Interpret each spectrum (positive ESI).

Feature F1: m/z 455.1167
129.0537 (9) C6H9O3+, 149.0219 (6) C8H5O3+, 167.0298 (4), 275.0540 (13), 293.0620 (100) C12H14NaO7+, 294.0663 (11), 335.0772 (4), 455.1185 (40) C18H24NaO12+ precursor
C18H24NaO12+; most likely C18H24O12 as [M+Na]+. No structure assigned. A better scan would help confirm this. (p = 0.89). Eluted at 1.5 min.
Chance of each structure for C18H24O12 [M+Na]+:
  Griselinoside, COC(=O)C1=COC(OC2OC(CO)C(O)C(O)C2O)C2C(C(=O)OC)CC(=O)C12: 0.23
  Asperulosidic acid, CC(=O)OCC1=CC(O)C2C(C(=O)O)=COC(OC3OC(CO)C(O)C(O)C3O)C12: 0.08
  none of these: 0.69

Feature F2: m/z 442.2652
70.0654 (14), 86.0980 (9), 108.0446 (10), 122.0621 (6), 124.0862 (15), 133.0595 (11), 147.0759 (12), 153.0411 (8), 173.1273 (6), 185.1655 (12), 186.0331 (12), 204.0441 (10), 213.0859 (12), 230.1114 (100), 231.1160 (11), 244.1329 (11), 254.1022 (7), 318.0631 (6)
Tentative composition C20H36N5O6+. Eluted at 2.7 min.

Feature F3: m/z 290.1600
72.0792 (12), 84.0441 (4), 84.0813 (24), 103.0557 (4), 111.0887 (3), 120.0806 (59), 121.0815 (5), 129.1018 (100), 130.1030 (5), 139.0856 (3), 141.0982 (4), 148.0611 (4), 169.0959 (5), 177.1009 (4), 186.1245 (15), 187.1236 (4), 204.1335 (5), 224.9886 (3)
By mass alone: 129.1018 C6H13N2O+. No confident formula. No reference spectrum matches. Eluted at 2.9 min.

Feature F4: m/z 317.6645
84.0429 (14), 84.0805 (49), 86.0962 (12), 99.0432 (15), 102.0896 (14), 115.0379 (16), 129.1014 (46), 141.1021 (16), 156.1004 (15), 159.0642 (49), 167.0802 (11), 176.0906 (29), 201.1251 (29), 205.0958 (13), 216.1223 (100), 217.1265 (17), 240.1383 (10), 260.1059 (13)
By mass alone: 115.0379 C5H7O3+, 86.0962 C5H12N+, 84.0805 C5H10N+. Possible markers: 84.0805 (lysine or pipecolate immonium). No confident formula. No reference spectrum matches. Eluted at 3.0 min.

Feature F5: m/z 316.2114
84.0800 (7) C5H10N+, 85.0646 (8) C5H9O+, 86.0951 (4), 99.0431 (15) C5H7O2+, 102.0896 (5), 115.0385 (22) C5H7O3+, 126.0540 (4) C6H8NO2+, 129.1022 (7), 141.1021 (3), 144.0635 (5), 159.0641 (56) C7H11O4+, 176.0913 (24) C7H14NO4+, 177.0979 (3), 201.1231 (4), 213.0869 (3), 216.1220 (100) C10H18NO4+, 217.1260 (8), 316.2104 (35) C16H30NO5+ precursor
Tentatively COC(=O)CCC(=O)OCCN1C(C)(C)CC(O)CC1(C)C (C16H29NO5, [M+H]+). (p = 0.63). Eluted at 3.1 min.
Chance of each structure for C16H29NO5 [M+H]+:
  COC(=O)CCC(=O)OCCN1C(C)(C)CC(O)CC1(C)C: 0.63
  C=C(CC(=O)OC)OOCCN1C(C)(C)CC(O)CC1(C)C: 0.06
  COC(=O)CCC(=O)OCCN1C(C)(C)CCC(O)C1(C)C: 0.03
  none of these: 0.28

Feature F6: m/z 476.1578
103.0567 (1), 105.0707 (5), 133.0644 (21) C9H9O+, 134.0666 (1), 143.0562 (2), 161.0591 (100) C10H9O2+, 162.0619 (14), 163.0628 (1), 182.1287 (1), 193.0854 (28) C11H13O3+, 194.0898 (7)
Tentative composition C20H30NO10S+. (p = 0.69). Eluted at 3.1 min.

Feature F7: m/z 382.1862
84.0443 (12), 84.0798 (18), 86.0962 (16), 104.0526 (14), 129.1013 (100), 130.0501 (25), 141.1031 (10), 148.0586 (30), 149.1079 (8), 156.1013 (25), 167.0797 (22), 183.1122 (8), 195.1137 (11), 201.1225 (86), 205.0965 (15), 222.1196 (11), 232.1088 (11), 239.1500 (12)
By mass alone: 156.1013 C8H14NO2+, 130.0501 C5H8NO3+, 86.0962 C5H12N+, 84.0798 C5H10N+, 84.0443 C4H6NO+. Possible markers: 86.0962 (leucine or isoleucine immonium), 84.0798 (lysine or pipecolate immonium). No confident formula. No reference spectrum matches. Eluted at 3.2 min.

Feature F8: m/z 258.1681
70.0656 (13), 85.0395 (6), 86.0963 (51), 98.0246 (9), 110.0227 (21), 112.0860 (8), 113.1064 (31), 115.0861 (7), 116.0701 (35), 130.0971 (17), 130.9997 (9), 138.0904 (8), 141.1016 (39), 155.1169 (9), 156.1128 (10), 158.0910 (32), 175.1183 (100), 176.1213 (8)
By mass alone: 116.0701 C5H10NO2+, 113.1064 C6H13N2+, 112.0860 C5H10N3+, 86.0963 C5H12N+. Possible markers: 86.0963 (leucine or isoleucine immonium). No confident formula. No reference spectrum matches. Eluted at 3.3 min.

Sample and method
Source given for the study: food metagenome
Instrument: maXis
Preparation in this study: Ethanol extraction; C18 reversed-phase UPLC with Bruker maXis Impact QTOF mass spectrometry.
This injection: extract: ethanol; material: food; method: C18 RP-UPLC, Bruker maXis Impact QTOF
Dataset: ONR - Human Diet - QTOF
